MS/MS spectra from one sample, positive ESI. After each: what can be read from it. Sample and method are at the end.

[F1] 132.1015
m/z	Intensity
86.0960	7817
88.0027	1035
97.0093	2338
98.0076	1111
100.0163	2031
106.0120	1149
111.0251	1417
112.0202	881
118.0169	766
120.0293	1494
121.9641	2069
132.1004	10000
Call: Likely formula C6H13NO2 ([M+H]+, ion C6H14NO2+). It comes off at 12.6 min.

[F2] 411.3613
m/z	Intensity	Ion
97.0657	1300
97.0992	251
109.0647	1687	C7H9O+
123.0810	476
133.0998	251	C10H13+
137.1315	297	C10H17+
145.1039	276
147.1149	247
149.1326	455	C11H17+
187.1493	276
231.1722	258	C16H23O+ loss of C13H24
295.2397	258	C22H31+ loss of C7H16O
313.2495	308	C22H33O+ loss of C7H14
411.3610	10000	C29H47O+ precursor
Call: Tentative composition C29H47O+. Likely class: Steroids and steroid derivatives. (p = 0.86). It comes off at 12.9 min.
Chance of each structure for C29H46O [M+H]+: C=C(CCC(C)C1CCC2C3CCC4=CC(=O)CCC4(C)C3CCC12C)C(C)(C)C: 0.06; Stigmasta-4,22-dien-3-one, CCC(C=CC(C)C1CCC2C3CCC4=CC(=O)CCC4(C)C3CCC12C)C(C)C: 0.05; CC=C(CCC(C)C1CCC2C3CCC4=CC(=O)CCC4(C)C3CCC12C)C(C)C: 0.05; C=C(C)C(C)(C)CCC(C)C1CCC2C3CCC4=CC(=O)CCC4(C)C3CCC12C: 0.04; CCC(=CCC(C)C)C(C)C1CCC2C3CCC4=CC(=O)CCC4(C)C3CCC12C: 0.04; not listed: 0.76

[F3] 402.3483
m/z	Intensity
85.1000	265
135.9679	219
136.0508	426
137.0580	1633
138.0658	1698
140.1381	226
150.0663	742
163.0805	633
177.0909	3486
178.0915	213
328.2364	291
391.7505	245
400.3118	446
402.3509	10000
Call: Small ions: 85.1000 C6H13+. Ranked ion formulas (unconfirmed): C23H49NO2P+, score 0.10. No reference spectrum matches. It comes off at 12.7 min.

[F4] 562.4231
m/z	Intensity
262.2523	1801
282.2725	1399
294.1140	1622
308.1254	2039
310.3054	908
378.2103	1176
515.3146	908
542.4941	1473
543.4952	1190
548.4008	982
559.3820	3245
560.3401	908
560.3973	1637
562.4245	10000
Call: Formula: undetermined. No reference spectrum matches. It comes off at 12.7 min.

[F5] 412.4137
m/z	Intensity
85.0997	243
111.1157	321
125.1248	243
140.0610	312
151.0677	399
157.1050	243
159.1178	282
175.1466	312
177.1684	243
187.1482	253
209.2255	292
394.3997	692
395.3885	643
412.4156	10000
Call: Tentative composition C26H54NO2+. It comes off at 12.6 min.

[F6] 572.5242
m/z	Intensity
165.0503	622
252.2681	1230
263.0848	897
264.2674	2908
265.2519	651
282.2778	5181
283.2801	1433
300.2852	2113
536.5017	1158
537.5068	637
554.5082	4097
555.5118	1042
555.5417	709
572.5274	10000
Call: Losses from the precursor: 2 H2O to 536.5017. Ranked ion formulas (unconfirmed): C34H70NO5+, score 0.67. Under C34H70NO5+: fragment formulas: 554.5082 C34H68NO4+, 536.5017 C34H66NO3+, 282.2778 C18H36NO+, 265.2519 C18H33O+, 264.2674 C18H34N+, 252.2681 C17H34N+. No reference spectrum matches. It comes off at 12.7 min.

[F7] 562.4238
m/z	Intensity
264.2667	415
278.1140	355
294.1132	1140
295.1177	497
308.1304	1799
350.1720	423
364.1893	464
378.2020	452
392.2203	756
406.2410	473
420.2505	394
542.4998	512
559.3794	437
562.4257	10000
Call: Tentative composition C37H56NO3+. It comes off at 12.6 min.

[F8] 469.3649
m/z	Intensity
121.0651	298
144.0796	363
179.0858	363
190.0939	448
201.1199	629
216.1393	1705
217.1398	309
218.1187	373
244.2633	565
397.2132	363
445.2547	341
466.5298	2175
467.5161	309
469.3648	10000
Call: Small ions: 144.0796 C10H10N+, 121.0651 C8H9O+. Formula: undetermined. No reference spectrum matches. It comes off at 12.5 min.

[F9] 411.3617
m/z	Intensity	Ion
97.0643	1130	C6H9O+
107.0853	549	C8H11+
109.0640	1455	C7H9O+
109.1000	372	C8H13+
110.0674	256
119.0872	265
121.1043	344
123.0781	363
123.1144	242
175.1449	232
177.1268	274	C12H17O+
255.2116	358
313.2597	274
411.3612	10000	C29H47O+ precursor
Call: Tentative composition C29H47O+. Likely class: Steroids and steroid derivatives. (p = 0.63). It comes off at 12.9 min.
Chance of each structure for C29H46O [M+H]+: Stigmasta-4,22-dien-3-one, CCC(C=CC(C)C1CCC2C3CCC4=CC(=O)CCC4(C)C3CCC12C)C(C)C: 0.10; C=C(CCC(C)C1CCC2C3CCC4=CC(=O)CCC4(C)C3CCC12C)C(C)(C)C: 0.07; C=C(C)C(C)(C)CCC(C)C1CCC2C3CCC4=CC(=O)CCC4(C)C3CCC12C: 0.06; CCC(=CCC(C)C)C(C)C1CCC2C3CCC4=CC(=O)CCC4(C)C3CCC12C: 0.05; C=C(CCC(C)C1CCC2C3CCC4=CC(=O)CCC4(C)C3CCC12C)C(C)CC: 0.04; not listed: 0.68

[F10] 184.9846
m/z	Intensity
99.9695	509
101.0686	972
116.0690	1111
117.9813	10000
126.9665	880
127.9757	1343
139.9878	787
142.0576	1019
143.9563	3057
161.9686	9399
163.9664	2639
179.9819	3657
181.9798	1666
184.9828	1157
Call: Likely inorganic or metal-containing ion. (p = 0.80). It comes off at 12.9 min.

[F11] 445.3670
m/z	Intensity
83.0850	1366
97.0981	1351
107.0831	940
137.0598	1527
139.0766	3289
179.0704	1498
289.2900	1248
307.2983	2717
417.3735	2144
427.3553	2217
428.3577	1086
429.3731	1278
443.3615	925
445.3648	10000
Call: Tentative composition C29H49O3+. It comes off at 12.7 min.

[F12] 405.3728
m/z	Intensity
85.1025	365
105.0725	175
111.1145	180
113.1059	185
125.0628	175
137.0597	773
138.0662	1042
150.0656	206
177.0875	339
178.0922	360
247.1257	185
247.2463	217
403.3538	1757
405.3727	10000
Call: Tentative composition C27H49O2+. A better scan would help confirm this. It comes off at 12.7 min.

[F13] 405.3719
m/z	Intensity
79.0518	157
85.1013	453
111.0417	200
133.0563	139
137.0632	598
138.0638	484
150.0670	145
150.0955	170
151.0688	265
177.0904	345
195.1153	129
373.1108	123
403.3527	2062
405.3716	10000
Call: Tentative composition C27H49O2+. It comes off at 12.7 min.

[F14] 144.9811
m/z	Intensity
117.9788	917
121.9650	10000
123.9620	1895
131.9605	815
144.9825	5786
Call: Likely inorganic or metal-containing ion. (p = 0.80). It comes off at 12.6 min.

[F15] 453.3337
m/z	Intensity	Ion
187.0356	3752	C9H8NaO3+
188.0413	374
205.0474	265
453.3328	10000	C28H46NaO3+ precursor
Call: Tentative composition C28H46NaO3+. (p = 0.58). It comes off at 12.7 min.
Chance of each structure for C28H46O3 [M+Na]+: Cc1c(O)cc2c(c1C=O)OC(C)(CCCC(C)CCCC(C)CCCC(C)C)CC2: 0.11; Cc1cc(O)c(C=O)c2c1OC(C)(CCCC(C)CCCC(C)CCCC(C)C)CC2: 0.10; CC(=O)c1c(O)ccc2c1OC(C)(CCCC(C)CCCC(C)CCCC(C)C)CC2: 0.06; CC(=O)c1cc2c(cc1O)OC(C)(CCCC(C)CCCC(C)CCCC(C)C)CC2: 0.04; not listed: 0.69

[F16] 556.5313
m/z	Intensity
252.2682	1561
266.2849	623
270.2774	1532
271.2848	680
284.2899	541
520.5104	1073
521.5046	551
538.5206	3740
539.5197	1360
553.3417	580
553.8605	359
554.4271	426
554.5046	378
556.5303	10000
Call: Ion formula C34H70NO4+; adduct and structure open. A better scan would help confirm this. It comes off at 12.8 min.

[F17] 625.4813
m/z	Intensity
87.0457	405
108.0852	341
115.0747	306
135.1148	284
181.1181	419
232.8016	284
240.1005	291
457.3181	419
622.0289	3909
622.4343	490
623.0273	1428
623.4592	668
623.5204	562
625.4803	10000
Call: Tentative composition C38H66NaO5+. Another ion of the same compound would help confirm this. It comes off at 12.8 min.

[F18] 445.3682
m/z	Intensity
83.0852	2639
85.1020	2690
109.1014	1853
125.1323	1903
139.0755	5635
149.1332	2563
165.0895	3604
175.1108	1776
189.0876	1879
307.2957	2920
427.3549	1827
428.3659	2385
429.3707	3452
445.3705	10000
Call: Losses from the precursor: H2O to 427.3549. Ranked ion formulas (unconfirmed): C29H49O3+, score 0.75; C26H53O3S+, score 0.15. Under C29H49O3+: fragments: 427.3549 C29H47O2+, 175.1108 C12H15O+, 165.0895 C10H13O2+, 139.0755 C8H11O2+, 125.1323 C9H17+, 109.1014 C8H13+, 83.0852 C6H11+. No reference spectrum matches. It comes off at 12.7 min.

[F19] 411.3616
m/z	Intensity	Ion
83.0848	242	C6H11+
97.0643	1674	C6H9O+
97.1004	348	C7H13+
109.0642	1414	C7H9O+
109.1020	221
121.0990	224
131.0820	203
137.1320	287	C10H17+
189.1604	209
199.1479	227	C15H19+
299.2364	203	C21H31O+ loss of C8H16
313.2582	212
409.3777	275
411.3625	10000	C29H47O+ precursor
Call: Tentative composition C29H47O+. (p = 0.84). It comes off at 12.9 min.
Chance of each structure for C29H46O [M+H]+: CCC(=CCC(C)C)C(C)C1CCC2C3CCC4=CC(=O)CCC4(C)C3CCC12C: 0.05; CC(C)=C(C)CCC(C)C1CCC2C3C(C)CC4=CC(=O)CCC4(C)C3CCC12C: 0.05; C=C(CCC(C)C1CCC2C3CCC4=CC(=O)CCC4(C)C3CCC12C)C(C)(C)C: 0.05; Stigmasta-4,22-dien-3-one, CCC(C=CC(C)C1CCC2C3CCC4=CC(=O)CCC4(C)C3CCC12C)C(C)C: 0.05; C=C(C)C(C)(C)CCC(C)C1CCC2C3CCC4=CC(=O)CCC4(C)C3CCC12C: 0.03; not listed: 0.77

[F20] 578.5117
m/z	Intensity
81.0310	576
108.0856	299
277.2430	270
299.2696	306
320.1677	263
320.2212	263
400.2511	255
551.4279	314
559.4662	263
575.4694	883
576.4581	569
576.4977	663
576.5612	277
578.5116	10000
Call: Ion formula C34H69NNaO4+; adduct and structure open. Another ion of the same compound would help confirm this. It comes off at 12.9 min.

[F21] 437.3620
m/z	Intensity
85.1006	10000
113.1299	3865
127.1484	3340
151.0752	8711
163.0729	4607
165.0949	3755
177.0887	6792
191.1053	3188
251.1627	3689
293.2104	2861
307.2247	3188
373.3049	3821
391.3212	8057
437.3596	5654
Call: Tentative composition C27H49O4+. It comes off at 12.5 min.

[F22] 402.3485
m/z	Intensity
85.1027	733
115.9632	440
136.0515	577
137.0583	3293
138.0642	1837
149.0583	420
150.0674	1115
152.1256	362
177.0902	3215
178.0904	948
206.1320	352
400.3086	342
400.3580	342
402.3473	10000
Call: Formula: undetermined. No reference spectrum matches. It comes off at 12.6 min.

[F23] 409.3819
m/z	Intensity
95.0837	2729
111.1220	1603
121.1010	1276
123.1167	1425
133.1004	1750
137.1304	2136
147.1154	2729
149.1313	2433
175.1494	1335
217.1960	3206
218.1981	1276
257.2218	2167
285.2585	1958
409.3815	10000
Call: Tentative composition C30H49+. It comes off at 12.5 min.

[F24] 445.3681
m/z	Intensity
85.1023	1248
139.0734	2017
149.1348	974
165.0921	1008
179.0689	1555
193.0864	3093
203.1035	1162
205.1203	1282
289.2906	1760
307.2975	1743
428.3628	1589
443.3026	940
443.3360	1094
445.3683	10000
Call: Tentative composition C29H49O3+. A better scan would help confirm this. It comes off at 12.7 min.

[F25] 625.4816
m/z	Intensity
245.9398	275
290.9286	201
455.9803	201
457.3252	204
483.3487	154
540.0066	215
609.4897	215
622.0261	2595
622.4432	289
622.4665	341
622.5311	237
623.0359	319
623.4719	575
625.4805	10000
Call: Tentative composition C38H66NaO5+. Another ion of the same compound would help confirm this. It comes off at 12.8 min.

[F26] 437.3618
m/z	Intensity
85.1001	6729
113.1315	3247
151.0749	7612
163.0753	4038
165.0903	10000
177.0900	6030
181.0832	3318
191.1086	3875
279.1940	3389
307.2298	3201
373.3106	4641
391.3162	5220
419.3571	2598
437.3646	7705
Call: Ranked ion formulas (unconfirmed): C27H49O4+, score 0.72. If right, neutral C27H48O4, [M+H]+. Under C27H49O4+: assigned ions: 391.3162 C25H43O3+, 279.1940 C17H27O3+, 177.0900 C11H13O2+, 165.0903 C10H13O2+, 163.0753 C10H11O2+, 151.0749 C9H11O2+, 113.1315 C8H17+, 85.1001 C6H13+. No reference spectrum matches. It comes off at 12.5 min.

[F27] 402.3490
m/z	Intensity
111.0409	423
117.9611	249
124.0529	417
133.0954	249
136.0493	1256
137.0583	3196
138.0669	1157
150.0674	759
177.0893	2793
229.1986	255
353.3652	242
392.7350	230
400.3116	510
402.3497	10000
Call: Small ions: 133.0954 C5H13N2O2+. Formula: undetermined. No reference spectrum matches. It comes off at 12.7 min.

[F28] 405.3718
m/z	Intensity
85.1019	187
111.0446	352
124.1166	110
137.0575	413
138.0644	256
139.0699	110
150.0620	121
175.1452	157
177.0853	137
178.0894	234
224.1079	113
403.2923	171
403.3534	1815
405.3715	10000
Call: Tentative composition C27H49O2+. A better scan would help confirm this. It comes off at 12.7 min.

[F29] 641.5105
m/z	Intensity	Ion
106.0488	1757	C3H8NO3+
145.0588	2971	C5H9N2O3+
237.2200	7310	C16H29O+
266.2460	3271	C17H32NO+
294.2416	10000	C18H32NO2+
295.2458	2739
312.2527	2915	C18H34NO3+
330.2611	1523	C18H36NO4+
381.2757	2588
399.2859	2908
536.4688	1495
623.4973	5615	C36H67N2O6+ loss of H2O
624.5065	2477	C36H68N2O6+•
641.5101	7197	C36H69N2O7+ precursor
Call: Likely formula C36H68N2O7 ([M+H]+, ion C36H69N2O7+). Likely class: Carboxylic acids and derivatives. (p = 0.99). It comes off at 12.7 min.
Chance of each structure for C36H68N2O7 [M+H]+: Topostin D (D640), CCCCCCCCCCCCCC(CC(=O)NCC(=O)NC(CO)C(=O)O)OC(=O)CCCCCCCCCCCC(C)C: 0.14; CC(C)CCCCCCCCCCCC(=O)OC(CCCCCCCCCCC(C)C)CC(=O)NCC(=O)NC(CO)C(=O)O: 0.14; NAGlySer 15:0/16:0, CCCCCCCCCCCCCCC(=O)OC(CCCCCCCC)CCCCCCC(=O)NCC(=O)NC(CO)C(=O)O: 0.04; not listed: 0.68

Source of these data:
Sample origin: Mus musculus
Acquired on: Bruker impact HD (Q-TOF)
Study design: Metabolomics of maternal and fetal tissues and biofluids in a mouse maternal immune stimulation (MIA) model at embryonic day 17.5. Dams were injected with saline or poly(I:C), and many organs were sampled to study the fetomaternal metabolome and the microbiome's role.
Preparation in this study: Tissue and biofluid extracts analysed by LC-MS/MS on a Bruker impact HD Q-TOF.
Time: embryonic day 17.5
Material: feces
Treatment: poly(I:C) (maternal immune stimulation)
Study: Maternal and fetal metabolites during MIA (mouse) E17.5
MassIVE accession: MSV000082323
